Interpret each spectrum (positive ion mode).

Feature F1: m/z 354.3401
- above 50% of base peak: 354.336 [precursor]
- 15-50%: 88.075 [C4H10NO+]
- 4-15%: 73.047, 109.100 [C8H13+], 266.998, 336.287
- below 4%: 79.052, 108.075
Result: Ion formula probably C22H44NO2+. It comes off at 299 s.

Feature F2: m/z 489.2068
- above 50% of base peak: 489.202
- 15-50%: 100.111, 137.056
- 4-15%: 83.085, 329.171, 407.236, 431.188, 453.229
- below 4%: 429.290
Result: By mass alone: 100.111 C6H14N+, 83.085 C6H11+. Formula: undetermined. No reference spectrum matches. It comes off at 291 s.

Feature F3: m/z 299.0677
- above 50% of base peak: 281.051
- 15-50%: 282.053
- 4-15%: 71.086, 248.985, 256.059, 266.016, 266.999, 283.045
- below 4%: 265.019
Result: Likely siloxane background ion. It comes off at 298 s.

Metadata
Acquired on: 6560 Q-TOF LC/MS
Study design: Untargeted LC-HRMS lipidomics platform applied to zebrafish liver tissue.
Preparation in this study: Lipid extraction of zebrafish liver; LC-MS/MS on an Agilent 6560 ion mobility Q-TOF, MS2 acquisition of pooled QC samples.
Run type: pooled QC
Dataset: Lipidomics of zebrafish liver tissues
Tags: lipidomics
Accession: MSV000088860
